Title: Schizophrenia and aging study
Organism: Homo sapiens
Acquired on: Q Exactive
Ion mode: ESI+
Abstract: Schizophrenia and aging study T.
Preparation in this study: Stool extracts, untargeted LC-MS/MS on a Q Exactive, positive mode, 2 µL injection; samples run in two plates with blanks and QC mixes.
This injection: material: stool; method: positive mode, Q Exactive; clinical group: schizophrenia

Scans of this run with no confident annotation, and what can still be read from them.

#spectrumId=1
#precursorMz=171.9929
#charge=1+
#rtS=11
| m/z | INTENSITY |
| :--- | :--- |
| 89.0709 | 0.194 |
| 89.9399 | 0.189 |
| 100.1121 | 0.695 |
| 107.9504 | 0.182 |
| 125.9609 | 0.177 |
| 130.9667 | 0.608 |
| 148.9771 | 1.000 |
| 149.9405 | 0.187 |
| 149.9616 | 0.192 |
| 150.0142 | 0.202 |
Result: Reads as inorganic or metal-containing ion. Confidence 0.80.

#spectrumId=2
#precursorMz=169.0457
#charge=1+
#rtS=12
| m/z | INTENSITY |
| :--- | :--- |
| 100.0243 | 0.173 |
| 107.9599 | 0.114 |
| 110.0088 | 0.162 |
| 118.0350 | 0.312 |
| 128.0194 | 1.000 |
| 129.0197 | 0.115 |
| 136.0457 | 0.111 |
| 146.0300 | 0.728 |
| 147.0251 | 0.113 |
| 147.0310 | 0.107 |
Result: Likely magnesium adduct ion: MgC5H9N2O3+. A better scan would help confirm this. Confidence 0.91.

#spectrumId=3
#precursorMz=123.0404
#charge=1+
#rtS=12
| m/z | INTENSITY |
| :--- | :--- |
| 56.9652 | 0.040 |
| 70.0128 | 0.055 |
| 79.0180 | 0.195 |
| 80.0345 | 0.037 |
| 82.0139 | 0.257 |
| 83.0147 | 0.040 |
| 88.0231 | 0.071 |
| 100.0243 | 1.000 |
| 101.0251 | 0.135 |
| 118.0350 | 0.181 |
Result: Likely magnesium adduct ion: MgC4H7N2O+. Confidence 0.60.

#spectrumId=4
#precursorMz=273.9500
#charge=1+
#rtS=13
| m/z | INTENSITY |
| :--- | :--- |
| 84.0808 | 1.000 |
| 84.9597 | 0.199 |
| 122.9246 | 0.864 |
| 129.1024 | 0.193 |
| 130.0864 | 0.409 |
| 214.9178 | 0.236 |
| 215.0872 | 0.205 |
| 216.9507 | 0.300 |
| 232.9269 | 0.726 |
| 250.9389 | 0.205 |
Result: Reads as inorganic or metal-containing ion. A better scan would help confirm this. Confidence 0.78.

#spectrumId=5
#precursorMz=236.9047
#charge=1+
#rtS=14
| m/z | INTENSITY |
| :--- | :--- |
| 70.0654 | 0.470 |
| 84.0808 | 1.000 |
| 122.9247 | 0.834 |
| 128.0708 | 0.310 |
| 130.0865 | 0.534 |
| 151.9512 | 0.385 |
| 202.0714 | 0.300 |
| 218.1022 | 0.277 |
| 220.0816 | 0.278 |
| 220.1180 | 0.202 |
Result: No formula scored well. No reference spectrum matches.

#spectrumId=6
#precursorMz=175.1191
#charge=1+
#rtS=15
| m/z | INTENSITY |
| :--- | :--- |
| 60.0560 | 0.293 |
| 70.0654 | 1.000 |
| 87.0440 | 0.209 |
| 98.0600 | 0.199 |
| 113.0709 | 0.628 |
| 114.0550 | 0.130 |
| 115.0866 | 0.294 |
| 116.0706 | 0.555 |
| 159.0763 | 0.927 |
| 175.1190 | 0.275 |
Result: Likely Arginine, NC(N)=NCCCC(N)C(=O)O (C6H14N4O2, [M+H]+). Class: Carboxylic acids and derivatives. Confidence 0.90.
Peak assignments: 70.0654: C4H8N+; 87.0440: C4H7O2+ (C2H8N4 lost); 98.0600: C5H8NO+ (CH7N3O lost); 113.0709: C5H9N2O+ (CH6N2O lost); 114.0550: C5H8NO2+ (CH7N3 lost); 115.0866: C5H11N2O+ (CH4N2O lost); 116.0706: C5H10NO2+ from *CCCC(N)C(=O)O; 175.1190: C6H15N4O2+ (precursor)
Structure candidates for C6H14N4O2 [M+H]+, most likely first: Arginine, NC(N)=NCCCC(N)C(=O)O, p=0.90; other, p=0.10

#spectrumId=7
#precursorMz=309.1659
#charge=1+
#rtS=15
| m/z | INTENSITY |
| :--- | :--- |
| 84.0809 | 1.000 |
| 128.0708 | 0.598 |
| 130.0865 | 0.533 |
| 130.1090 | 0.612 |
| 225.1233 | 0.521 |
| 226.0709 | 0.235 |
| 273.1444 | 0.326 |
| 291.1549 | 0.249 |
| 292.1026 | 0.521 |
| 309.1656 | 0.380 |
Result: Tentatively fructosyl-lysine, NC(CCCCNCC(=O)C(O)C(O)C(O)CO)C(=O)O (C12H24N2O7, [M+H]+). Confidence 0.66.
Peak assignments: 84.0809: C5H10N+; 128.0708: C6H10NO2+; 130.0865: C6H12NO2+; 225.1233: C11H17N2O3+ (CH8O4 lost); 273.1444: C12H21N2O5+ (2 H2O lost); 291.1549: C12H23N2O6+ (H2O lost); 309.1656: C12H25N2O7+ (precursor)
Structure candidates for C12H24N2O7 [M+H]+, most likely first: fructosyl-lysine, NC(CCCCNCC(=O)C(O)C(O)C(O)CO)C(=O)O, p=0.66; NCCCCC(NCC(=O)C(O)C(O)C(O)CO)C(=O)O, p=0.07; other, p=0.27

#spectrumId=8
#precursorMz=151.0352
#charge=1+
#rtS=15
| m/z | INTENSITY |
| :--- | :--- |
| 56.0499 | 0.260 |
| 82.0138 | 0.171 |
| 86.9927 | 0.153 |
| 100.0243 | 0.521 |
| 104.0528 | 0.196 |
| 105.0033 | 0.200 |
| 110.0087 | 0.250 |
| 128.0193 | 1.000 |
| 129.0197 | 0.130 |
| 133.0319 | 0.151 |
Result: Likely magnesium adduct ion: MgC5H7N2O2+. A better scan would help confirm this. Confidence 0.77.

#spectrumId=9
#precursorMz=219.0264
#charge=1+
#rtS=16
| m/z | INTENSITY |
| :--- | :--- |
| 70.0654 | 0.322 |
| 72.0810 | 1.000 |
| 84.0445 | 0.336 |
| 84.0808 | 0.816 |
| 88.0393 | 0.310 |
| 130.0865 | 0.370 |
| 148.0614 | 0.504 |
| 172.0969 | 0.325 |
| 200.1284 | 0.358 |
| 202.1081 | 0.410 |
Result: By mass alone: 88.0393 C3H6NO2+, 84.0445 C4H6NO+, 70.0654 C4H8N+. Commonly read as 84.0445 (glutamate or glutamine fragment), 70.0654 (proline immonium), though other structures fit. No formula scored well. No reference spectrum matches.

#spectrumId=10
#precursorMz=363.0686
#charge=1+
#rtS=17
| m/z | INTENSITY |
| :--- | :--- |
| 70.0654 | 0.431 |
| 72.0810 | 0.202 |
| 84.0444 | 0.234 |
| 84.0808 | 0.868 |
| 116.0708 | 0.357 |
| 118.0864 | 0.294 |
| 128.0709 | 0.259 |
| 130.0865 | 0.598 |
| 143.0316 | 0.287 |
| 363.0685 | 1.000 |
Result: By mass alone: 130.0865 C6H12NO2+, 128.0709 C6H10NO2+, 118.0864 C5H12NO2+, 116.0708 C5H10NO2+, 84.0808 C5H10N+, 84.0444 C4H6NO+, 72.0810 C4H10N+, 70.0654 C4H8N+. Commonly read as 84.0808 (lysine or pipecolate immonium), 84.0444 (glutamate or glutamine fragment), 70.0654 (proline immonium), though other structures fit. Ranked ion formulas (unconfirmed): C13H19N2O6S2+ (90% of fragment height). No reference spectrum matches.

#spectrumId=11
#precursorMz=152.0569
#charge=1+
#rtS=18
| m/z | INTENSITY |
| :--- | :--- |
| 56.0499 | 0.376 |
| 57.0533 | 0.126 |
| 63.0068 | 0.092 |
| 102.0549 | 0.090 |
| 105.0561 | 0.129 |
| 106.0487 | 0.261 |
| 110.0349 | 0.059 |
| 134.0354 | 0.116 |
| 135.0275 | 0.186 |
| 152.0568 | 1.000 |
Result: The ion is C5H6N5O+.

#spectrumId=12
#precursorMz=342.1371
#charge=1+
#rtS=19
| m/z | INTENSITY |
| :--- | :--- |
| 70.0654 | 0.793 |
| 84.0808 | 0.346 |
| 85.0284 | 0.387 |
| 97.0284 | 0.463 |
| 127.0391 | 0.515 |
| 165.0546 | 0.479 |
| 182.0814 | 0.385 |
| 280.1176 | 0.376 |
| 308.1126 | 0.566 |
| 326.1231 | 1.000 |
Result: By mass alone: 127.0391 C6H7O3+, 97.0284 C5H5O2+, 85.0284 C4H5O2+, 84.0808 C5H10N+, 70.0654 C4H8N+. Commonly read as 84.0808 (lysine or pipecolate immonium), 70.0654 (proline immonium), though other structures fit. No formula scored well. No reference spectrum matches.

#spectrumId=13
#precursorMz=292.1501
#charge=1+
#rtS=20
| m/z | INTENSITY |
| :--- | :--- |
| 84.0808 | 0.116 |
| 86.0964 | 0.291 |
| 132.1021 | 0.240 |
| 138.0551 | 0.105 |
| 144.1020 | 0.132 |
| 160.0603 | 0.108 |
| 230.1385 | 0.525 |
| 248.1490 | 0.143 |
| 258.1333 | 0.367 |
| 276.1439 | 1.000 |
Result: Tentative composition C11H22N3O6+. This ion alone may not settle the call.

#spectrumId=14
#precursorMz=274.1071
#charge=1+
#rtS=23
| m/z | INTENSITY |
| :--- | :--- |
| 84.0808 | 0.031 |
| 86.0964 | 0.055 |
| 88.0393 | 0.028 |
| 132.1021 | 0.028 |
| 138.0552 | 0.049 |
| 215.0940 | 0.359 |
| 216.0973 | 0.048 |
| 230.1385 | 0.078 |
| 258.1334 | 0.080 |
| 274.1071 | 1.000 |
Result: Tentative composition C15H16NO4+. A better scan would help confirm this. Confidence 0.69.
Peak assignments: 84.0808: C5H10N+; 88.0393: C3H6NO2+; 138.0552: C7H8NO2+; 215.0940: C13H13NO2+•; 274.1071: C15H16NO4+ (precursor)

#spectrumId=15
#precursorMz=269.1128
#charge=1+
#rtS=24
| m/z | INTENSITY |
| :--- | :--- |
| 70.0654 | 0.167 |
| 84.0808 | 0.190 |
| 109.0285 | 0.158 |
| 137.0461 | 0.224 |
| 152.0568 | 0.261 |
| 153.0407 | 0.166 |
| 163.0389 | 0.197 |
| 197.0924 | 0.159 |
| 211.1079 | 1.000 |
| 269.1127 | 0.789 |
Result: Likely Ser-Tyr, NC(CO)C(=O)NC(Cc1ccc(O)cc1)C(=O)O or a close isomer (C12H16N2O5, [M+H]+). Class: Carboxylic acids and derivatives. Confidence 0.79.
Peak assignments: 70.0654: C4H8N+; 84.0808: C5H10N+; 109.0285: C6H5O2+; 163.0389: C9H7O3+; 197.0924: C9H13N2O3+ (C3H4O2 lost); 211.1079: C10H15N2O3+ (C2H2O2 lost); 269.1127: C12H17N2O5+ (precursor)
Structure candidates for C12H16N2O5 [M+H]+, most likely first: Ser-Tyr, NC(CO)C(=O)NC(Cc1ccc(O)cc1)C(=O)O, p=0.33; other, p=0.67

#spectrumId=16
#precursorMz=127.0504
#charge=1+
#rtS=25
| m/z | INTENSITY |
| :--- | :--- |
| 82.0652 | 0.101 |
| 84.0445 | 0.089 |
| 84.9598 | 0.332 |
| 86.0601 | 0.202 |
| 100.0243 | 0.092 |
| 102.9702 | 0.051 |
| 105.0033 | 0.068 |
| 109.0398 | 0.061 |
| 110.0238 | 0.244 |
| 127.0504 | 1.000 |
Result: The ion is C5H7N2O2+.

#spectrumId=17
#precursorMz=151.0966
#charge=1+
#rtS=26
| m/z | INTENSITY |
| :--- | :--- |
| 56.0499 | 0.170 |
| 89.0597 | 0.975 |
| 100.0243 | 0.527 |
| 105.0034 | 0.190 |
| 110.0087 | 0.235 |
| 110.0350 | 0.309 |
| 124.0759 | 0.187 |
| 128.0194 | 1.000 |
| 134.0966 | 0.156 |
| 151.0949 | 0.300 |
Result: The ion is C6H15O4+.

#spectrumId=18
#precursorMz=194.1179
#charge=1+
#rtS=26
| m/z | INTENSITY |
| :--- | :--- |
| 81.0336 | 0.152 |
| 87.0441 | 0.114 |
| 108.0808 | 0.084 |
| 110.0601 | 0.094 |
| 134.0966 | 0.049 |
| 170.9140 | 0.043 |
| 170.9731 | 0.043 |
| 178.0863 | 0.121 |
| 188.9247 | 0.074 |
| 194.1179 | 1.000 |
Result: Tentative composition C11H16NO2+. Confidence 0.77.
Peak assignments: 81.0336: C5H5O+; 87.0441: C4H7O2+; 108.0808: C7H10N+ (C4H6O2 lost); 110.0601: C6H8NO+ (C5H8O lost); 134.0966: C9H12N+ (C2H4O2 lost); 178.0863: C10H12NO2+ (CH4 lost); 194.1179: C11H16NO2+ (precursor)

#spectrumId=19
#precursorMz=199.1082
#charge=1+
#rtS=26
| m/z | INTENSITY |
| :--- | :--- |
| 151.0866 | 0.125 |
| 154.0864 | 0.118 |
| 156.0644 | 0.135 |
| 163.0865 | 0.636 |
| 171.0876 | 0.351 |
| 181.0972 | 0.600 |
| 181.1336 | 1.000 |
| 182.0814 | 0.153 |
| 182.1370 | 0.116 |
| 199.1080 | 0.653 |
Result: C9H15N2O3+; most likely C9H14N2O3 as [M+H]+. No structure assigned. Confidence 0.84.
Peak assignments: 151.0866: C8H11N2O+ (CH4O2 lost); 154.0864: C8H12NO2+ (CH3NO lost); 163.0865: C9H11N2O+ (2 H2O lost); 181.0972: C9H13N2O2+ (H2O lost); 182.0814: C9H12NO3+ (NH3 lost); 199.1080: C9H15N2O3+ (precursor)
Structure candidates for C9H14N2O3 [M+H]+, most likely first: 2-Methyl-3-(2',3',4'-trihydroxybutyl)pyrazine, Cc1nccnc1CC(O)C(O)CO, p=0.33; 4-(6-methylpyrazin-2-yl)butane-1,2,3-triol, Cc1cncc(CC(O)C(O)CO)n1, p=0.04; other, p=0.63

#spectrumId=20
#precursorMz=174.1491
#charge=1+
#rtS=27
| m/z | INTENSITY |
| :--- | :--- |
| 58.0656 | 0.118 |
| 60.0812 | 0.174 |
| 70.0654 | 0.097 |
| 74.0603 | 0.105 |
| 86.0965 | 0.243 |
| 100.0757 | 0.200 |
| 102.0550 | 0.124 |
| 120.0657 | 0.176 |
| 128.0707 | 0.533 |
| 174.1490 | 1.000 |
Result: Tentative composition C9H20NO2+. Confidence 0.78.
Peak assignments: 58.0656: C3H8N+; 60.0812: C3H10N+; 70.0654: C4H8N+; 74.0603: C3H8NO+; 86.0965: C5H12N+ (C4H8O2 lost); 100.0757: C5H10NO+ (C4H10O lost); 102.0550: C4H8NO2+ (C5H12 lost); 174.1490: C9H20NO2+ (precursor)

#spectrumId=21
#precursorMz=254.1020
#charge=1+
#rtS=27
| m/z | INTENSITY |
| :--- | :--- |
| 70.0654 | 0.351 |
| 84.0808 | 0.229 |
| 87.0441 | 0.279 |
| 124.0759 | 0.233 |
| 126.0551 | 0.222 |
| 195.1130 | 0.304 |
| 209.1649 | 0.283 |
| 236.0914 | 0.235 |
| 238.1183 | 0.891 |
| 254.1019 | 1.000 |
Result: C12H16NO5+; most likely C12H15NO5 as [M+H]+. No structure assigned. Confidence 0.80.
Peak assignments: 70.0654: C4H8N+; 84.0808: C5H10N+; 87.0441: C4H7O2+; 124.0759: C7H10NO+; 126.0551: C6H8NO2+; 236.0914: C12H14NO4+ (H2O lost); 254.1019: C12H16NO5+ (precursor)

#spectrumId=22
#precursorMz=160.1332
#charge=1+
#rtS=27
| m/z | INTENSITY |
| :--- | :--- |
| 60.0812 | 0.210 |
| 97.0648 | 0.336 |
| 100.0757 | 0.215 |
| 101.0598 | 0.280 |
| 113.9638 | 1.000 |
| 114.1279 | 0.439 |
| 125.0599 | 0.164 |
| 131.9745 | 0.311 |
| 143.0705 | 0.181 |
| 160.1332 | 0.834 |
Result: The ion is C8H18NO2+.

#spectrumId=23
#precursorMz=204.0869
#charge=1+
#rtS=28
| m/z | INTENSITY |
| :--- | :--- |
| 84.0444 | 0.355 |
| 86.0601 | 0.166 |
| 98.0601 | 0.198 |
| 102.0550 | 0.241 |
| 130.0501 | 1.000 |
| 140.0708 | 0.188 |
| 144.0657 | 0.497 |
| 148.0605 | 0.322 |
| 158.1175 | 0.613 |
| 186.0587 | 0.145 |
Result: [M+H]+ of C8H13NO5; a weak lead is 2-(propanoylamino)pentanedioic acid, CCC(=O)NC(CCC(=O)O)C(=O)O or something close to it. Class: Carboxylic acids and derivatives. Confidence 0.59.
Peak assignments: 84.0444: C4H6NO+; 86.0601: C4H8NO+; 98.0601: C5H8NO+; 102.0550: C4H8NO2+; 130.0501: C5H8NO3+ (C3H6O2 lost); 140.0708: C7H10NO2+ (CH2O2 + H2O lost); 144.0657: C6H10NO3+ (C2H4O2 lost); 148.0605: C5H10NO4+ (C3H4O lost)
Structure candidates for C8H13NO5 [M+H]+, most likely first: 2-(propanoylamino)pentanedioic acid, CCC(=O)NC(CCC(=O)O)C(=O)O, p=0.42; other, p=0.58

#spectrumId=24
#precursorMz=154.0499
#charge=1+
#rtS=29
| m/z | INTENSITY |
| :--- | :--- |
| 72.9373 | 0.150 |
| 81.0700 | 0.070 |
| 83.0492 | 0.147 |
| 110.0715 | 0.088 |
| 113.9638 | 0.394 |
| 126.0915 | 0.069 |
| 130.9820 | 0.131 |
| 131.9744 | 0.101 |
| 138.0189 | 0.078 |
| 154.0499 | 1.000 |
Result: C7H8NO3+; most likely C7H7NO3 as [M+H]+. No structure assigned.

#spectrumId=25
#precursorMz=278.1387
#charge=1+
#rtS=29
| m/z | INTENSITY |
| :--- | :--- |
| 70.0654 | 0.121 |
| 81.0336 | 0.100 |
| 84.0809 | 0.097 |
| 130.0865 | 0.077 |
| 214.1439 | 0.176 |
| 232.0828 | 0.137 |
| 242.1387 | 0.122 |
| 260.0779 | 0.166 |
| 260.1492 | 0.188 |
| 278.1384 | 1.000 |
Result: Tentative composition C15H20NO4+. A better scan would help confirm this.

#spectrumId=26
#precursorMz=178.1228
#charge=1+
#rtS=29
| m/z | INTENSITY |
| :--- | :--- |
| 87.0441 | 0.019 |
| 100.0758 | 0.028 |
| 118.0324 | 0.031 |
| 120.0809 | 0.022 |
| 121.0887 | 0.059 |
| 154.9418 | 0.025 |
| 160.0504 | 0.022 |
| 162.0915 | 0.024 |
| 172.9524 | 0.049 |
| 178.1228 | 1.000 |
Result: C11H16NO+; most likely C11H15NO as [M+H]+. No structure assigned.

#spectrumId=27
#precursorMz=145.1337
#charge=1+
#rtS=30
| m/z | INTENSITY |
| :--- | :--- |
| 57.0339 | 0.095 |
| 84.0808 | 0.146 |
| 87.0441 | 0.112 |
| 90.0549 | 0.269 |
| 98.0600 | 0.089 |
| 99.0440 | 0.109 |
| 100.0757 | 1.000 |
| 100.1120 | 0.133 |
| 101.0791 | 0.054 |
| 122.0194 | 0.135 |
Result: C7H17N2O+; most likely C7H16N2O as [M+H]+. No structure assigned. Confidence 0.80.
Peak assignments: 57.0339: C3H5O+ (C4H12N2 lost); 84.0808: C5H10N+ (C2H7NO lost); 100.0757: C5H10NO+ (C2H7N lost); 100.1120: C6H14N+ (CH3NO lost)

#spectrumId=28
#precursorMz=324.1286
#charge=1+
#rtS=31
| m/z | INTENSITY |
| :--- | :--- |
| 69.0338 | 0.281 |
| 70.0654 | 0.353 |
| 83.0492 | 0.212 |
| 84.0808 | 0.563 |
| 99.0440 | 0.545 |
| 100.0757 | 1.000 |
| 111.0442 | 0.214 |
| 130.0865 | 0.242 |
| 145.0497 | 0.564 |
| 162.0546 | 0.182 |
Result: Tentative composition C12H22NO9+. A better scan would help confirm this. Confidence 0.88.
Peak assignments: 69.0338: C4H5O+; 83.0492: C5H7O+; 99.0440: C5H7O2+; 111.0442: C6H7O2+; 145.0497: C6H9O4+; 162.0546: C9H8NO2+

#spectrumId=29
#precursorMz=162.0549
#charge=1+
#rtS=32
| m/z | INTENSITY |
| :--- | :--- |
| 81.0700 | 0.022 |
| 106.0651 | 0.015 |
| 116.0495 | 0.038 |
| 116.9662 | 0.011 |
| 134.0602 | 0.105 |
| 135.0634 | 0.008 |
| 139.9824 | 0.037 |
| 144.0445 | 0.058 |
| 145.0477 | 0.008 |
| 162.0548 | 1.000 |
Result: C9H8NO2+; most likely C9H7NO2 as [M+H]+. No structure assigned. Confidence 0.79.
Peak assignments: 106.0651: C7H8N+ (C2O2 lost); 116.0495: C8H6N+ (CH2O2 lost); 134.0602: C8H8NO+ (CO lost); 144.0445: C9H6NO+ (H2O lost); 162.0548: C9H8NO2+ (precursor)
Structure candidates for C9H7NO2 [M+H]+, most likely first: 2,4-Quinolinediol, Oc1cc(O)c2ccccc2n1, p=0.13; 2,3-dihydroisoquinoline-1,4-dione, O=C1CNC(=O)c2ccccc21, p=0.04; quinoline-2,6-diol, Oc1ccc2nc(O)ccc2c1, p=0.03; 1,2-dihydroisoquinoline-3,4-dione, O=C1NCc2ccccc2C1=O, p=0.03; other, p=0.77

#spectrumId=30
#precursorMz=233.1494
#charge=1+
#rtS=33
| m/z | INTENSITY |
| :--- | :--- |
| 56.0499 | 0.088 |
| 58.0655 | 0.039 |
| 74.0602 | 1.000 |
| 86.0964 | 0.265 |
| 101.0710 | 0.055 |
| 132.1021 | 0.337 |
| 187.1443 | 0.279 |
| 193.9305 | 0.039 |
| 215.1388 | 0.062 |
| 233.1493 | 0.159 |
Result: C10H21N2O4+; most likely C10H20N2O4 as [M+H]+. No structure assigned. Class: Carboxylic acids and derivatives. Confidence 0.98.
Peak assignments: 56.0499: C3H6N+; 74.0602: C3H8NO+; 86.0964: C5H12N+; 101.0710: C4H9N2O+; 132.1021: C6H14NO2+; 187.1443: C9H19N2O2+ (CH2O2 lost); 215.1388: C10H19N2O3+ (H2O lost); 233.1493: C10H21N2O4+ (precursor)
Structure candidates for C10H20N2O4 [M+H]+, most likely first: Threonylleucine, CC(C)CC(NC(=O)C(N)C(C)O)C(=O)O, p=0.30; Thr-Ile, CCC(C)C(NC(=O)C(N)C(C)O)C(=O)O, p=0.10; other, p=0.60

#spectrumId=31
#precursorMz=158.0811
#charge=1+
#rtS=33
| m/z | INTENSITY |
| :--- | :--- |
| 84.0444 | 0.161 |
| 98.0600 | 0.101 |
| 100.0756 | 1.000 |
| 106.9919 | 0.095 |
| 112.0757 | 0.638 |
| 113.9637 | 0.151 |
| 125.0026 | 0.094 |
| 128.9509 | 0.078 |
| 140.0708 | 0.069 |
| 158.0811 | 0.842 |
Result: C7H12NO3+; most likely C7H11NO3 as [M+H]+. No structure assigned. Confidence 0.79.
Peak assignments: 84.0444: C4H6NO+ (C3H6O2 lost); 98.0600: C5H8NO+ (C2H4O2 lost); 100.0756: C5H10NO+ (C2H2O2 lost); 112.0757: C6H10NO+ (CH2O2 lost); 140.0708: C7H10NO2+ (H2O lost); 158.0811: C7H12NO3+ (precursor)
Structure candidates for C7H11NO3 [M+H]+, most likely first: N-acetylproline, CC(=O)N1CCCC1C(=O)O, p=0.14; other, p=0.86

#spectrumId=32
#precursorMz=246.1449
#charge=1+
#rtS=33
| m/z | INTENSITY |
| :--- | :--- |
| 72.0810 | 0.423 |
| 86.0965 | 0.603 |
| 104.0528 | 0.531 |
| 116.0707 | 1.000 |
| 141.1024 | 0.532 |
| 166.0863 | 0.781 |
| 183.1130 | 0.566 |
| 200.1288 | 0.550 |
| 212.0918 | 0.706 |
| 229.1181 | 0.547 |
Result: C10H20N3O4+; most likely C10H19N3O4 as [M+H]+. No structure assigned. Class: Carboxylic acids and derivatives. A better scan would help confirm this. Confidence 0.93.
Peak assignments: 72.0810: C4H10N+; 86.0965: C5H12N+; 116.0707: C5H10NO2+; 141.1024: C7H13N2O+; 166.0863: C9H12NO2+ (CH8N2O2 lost); 183.1130: C9H15N2O2+ (CH5NO2 lost); 229.1181: C10H17N2O4+ (NH3 lost)

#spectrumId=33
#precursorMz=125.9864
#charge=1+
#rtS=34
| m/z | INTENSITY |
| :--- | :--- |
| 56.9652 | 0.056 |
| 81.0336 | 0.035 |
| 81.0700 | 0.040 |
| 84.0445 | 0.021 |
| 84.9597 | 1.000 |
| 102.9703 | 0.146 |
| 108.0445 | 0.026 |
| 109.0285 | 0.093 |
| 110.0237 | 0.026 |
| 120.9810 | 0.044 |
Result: Likely calcium adduct ion: CaC3H4NO2+. Confidence 0.65.

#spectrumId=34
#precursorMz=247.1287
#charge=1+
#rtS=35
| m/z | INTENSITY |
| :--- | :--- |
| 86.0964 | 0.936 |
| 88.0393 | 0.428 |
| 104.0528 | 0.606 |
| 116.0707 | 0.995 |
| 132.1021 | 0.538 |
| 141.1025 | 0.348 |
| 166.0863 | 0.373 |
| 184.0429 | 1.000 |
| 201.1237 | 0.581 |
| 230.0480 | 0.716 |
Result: C10H19N2O5+; most likely C10H18N2O5 as [M+H]+. No structure assigned. Class: Carboxylic acids and derivatives. Confidence 0.98.
Peak assignments: 86.0964: C5H12N+; 88.0393: C3H6NO2+; 116.0707: C5H10NO2+; 132.1021: C6H14NO2+; 141.1025: C7H13N2O+; 166.0863: C9H12NO2+ (CH7NO3 lost); 201.1237: C9H17N2O3+ (CH2O2 lost)
Structure candidates for C10H18N2O5 [M+H]+, most likely first: Asp-Ile, CCC(C)C(NC(=O)C(N)CC(=O)O)C(=O)O, p=0.17; aspartylleucine, CC(C)CC(NC(=O)C(N)CC(=O)O)C(=O)O, p=0.07; other, p=0.76
